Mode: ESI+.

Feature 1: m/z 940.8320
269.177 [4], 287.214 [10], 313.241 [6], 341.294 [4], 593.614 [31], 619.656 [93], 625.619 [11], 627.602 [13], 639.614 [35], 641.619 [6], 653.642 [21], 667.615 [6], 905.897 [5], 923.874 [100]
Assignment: Ion formula probably C60H110NO6+. Elutes at 71.6 min.

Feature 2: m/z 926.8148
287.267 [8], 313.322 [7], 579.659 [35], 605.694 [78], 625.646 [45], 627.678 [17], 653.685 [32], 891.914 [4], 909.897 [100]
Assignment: The ion is C59H108NO6+. A better scan would help confirm this. Elutes at 71.1 min.

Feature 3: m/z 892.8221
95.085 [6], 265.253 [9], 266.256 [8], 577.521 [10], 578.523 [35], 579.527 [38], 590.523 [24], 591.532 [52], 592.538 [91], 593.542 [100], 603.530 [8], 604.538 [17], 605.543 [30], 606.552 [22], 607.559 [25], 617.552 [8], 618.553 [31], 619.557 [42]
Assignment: The ion is C56H108NO6+. What was isolated is the M+2 isotope of that ion. Elutes at 71.7 min.

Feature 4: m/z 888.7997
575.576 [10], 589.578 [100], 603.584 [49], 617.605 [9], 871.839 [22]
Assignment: Ion formula probably C56H106NO6+. Confidence 0.74. Elutes at 70.9 min.
Assigned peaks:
- 575.576 C39H75O2+

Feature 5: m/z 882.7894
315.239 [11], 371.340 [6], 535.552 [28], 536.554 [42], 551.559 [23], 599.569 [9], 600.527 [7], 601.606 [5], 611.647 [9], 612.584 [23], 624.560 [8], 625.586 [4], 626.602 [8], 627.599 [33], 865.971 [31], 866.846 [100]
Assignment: Ion formula probably C57H104NO5+. A better scan would help confirm this. Elutes at 71.0 min.

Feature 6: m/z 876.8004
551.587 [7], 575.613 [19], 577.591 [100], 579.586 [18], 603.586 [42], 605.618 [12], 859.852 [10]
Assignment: Ion formula probably C55H106NO6+. Elutes at 71.5 min.
Assigned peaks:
- 575.613 C40H79O+
- 577.591 C39H77O2+

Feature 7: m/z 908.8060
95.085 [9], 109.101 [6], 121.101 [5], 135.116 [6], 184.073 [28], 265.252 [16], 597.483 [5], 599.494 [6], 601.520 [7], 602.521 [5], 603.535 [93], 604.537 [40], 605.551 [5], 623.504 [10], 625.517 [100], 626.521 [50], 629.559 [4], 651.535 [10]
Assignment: Ion formula probably C59H106NO5+. Another ion of the same compound would help confirm this. Confidence 0.82. Elutes at 71.3 min.
Assigned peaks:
- 95.085 C7H11+
- 109.101 C8H13+
- 121.101 C9H13+
- 135.116 C10H15+
- 184.073 C9H12O4+•
- 265.252 C18H33O+
- 601.520 C39H69O4+
- 603.535 C39H71O4+
- 605.551 C39H73O4+
- 623.504 C41H67O4+
- 625.517 C41H69O4+
- 651.535 C43H71O4+

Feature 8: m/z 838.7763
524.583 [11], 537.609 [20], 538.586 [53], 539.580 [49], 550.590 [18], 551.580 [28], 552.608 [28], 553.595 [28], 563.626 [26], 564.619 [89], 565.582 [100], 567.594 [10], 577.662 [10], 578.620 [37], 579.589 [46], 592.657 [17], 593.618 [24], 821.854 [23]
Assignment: Ion formula probably C52H102NO6+. What was isolated is the M+2 isotope of that ion. Elutes at 70.8 min.

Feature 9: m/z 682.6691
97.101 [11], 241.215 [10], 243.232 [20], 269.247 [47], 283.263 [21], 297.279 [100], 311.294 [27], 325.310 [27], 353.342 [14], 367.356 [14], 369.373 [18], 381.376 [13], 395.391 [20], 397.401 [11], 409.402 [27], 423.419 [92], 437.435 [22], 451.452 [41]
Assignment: Tentatively 9-hexadecanoyloxyheptacosanoic acid, CCCCCCCCCCCCCCCCCCC(CCCCCCCC(=O)O)OC(=O)CCCCCCCCCCCCCCC or a related isomer (C43H84O4, [M+NH4]+). Confidence 0.51. Elutes at 70.5 min.
Assigned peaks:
- 97.101 C7H13+
- 241.215 C15H29O2+
- 243.232 C15H31O2+
- 269.247 C17H33O2+
- 283.263 C18H35O2+
- 297.279 C19H37O2+
- 311.294 C20H39O2+
- 325.310 C21H41O2+
- 353.342 C23H45O2+
- 367.356 C24H47O2+
- 369.373 C24H49O2+
- 423.419 C28H55O2+
- 437.435 C29H57O2+
- 451.452 C30H59O2+

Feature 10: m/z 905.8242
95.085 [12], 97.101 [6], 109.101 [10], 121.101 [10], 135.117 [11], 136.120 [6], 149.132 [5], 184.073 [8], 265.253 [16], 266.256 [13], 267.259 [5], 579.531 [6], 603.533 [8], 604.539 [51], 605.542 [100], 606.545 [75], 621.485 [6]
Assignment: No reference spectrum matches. No formula scored well. Small ions: 135.117 C10H15+, 121.101 C9H13+, 109.101 C8H13+, 97.101 C7H13+, 95.085 C7H11+. Elutes at 71.3 min.

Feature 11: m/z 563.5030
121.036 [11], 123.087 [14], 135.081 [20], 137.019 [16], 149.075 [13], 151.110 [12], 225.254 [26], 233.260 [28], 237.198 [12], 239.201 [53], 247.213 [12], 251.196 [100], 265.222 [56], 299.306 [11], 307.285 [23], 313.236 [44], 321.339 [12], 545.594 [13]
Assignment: Ion formula probably C36H67O4+. Elutes at 70.9 min.

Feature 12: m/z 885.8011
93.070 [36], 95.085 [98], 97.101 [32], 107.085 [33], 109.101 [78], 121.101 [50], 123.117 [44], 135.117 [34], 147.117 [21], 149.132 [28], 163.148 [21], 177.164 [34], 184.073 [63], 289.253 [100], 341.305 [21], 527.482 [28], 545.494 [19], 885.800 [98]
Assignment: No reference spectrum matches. No formula scored well. Small ions: 163.148 C12H19+, 149.132 C11H17+, 147.117 C11H15+, 135.117 C10H15+, 123.117 C9H15+, 121.101 C9H13+, 109.101 C8H13+, 107.085 C8H11+, 97.101 C7H13+, 95.085 C7H11+, 93.070 C7H9+. Elutes at 71.5 min.

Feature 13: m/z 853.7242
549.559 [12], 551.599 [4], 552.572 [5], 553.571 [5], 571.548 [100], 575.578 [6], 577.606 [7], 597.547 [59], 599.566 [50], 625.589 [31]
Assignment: The ion is C53H98NaO6+. A better scan would help confirm this. Elutes at 70.5 min.

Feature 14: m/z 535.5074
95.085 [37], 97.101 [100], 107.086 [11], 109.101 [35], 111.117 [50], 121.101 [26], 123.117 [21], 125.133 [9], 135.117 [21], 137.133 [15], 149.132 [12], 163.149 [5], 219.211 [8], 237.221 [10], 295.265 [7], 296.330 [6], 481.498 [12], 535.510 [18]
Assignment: Ion formula probably C35H67O3+. Confidence 0.58. Elutes at 71.0 min.
Assigned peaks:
- 95.085 C7H11+
- 97.101 C7H13+
- 107.086 C8H11+
- 109.101 C8H13+
- 111.117 C8H15+
- 121.101 C9H13+
- 123.117 C9H15+
- 125.133 C9H17+
- 135.117 C10H15+
- 137.133 C10H17+
- 149.132 C11H17+
- 219.211 C16H27+
- 237.221 C16H29O+
- 481.498 C32H65O2+ (C3H2O lost)
- 535.510 C35H67O3+ (precursor)

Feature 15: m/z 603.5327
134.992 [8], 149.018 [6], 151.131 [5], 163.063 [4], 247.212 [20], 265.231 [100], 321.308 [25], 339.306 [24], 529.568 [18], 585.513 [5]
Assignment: The ion is C39H71O4+. A better scan would help confirm this. Elutes at 70.5 min.

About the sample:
Species: Homo sapiens
Instrument: LTQ Orbitrap Velos
This injection: method: lipidomics, positive mode; material: Calu-3 2B4 cells; treatment: MERS-CoV delta35 mutant infection; time: 7 hours
Dataset: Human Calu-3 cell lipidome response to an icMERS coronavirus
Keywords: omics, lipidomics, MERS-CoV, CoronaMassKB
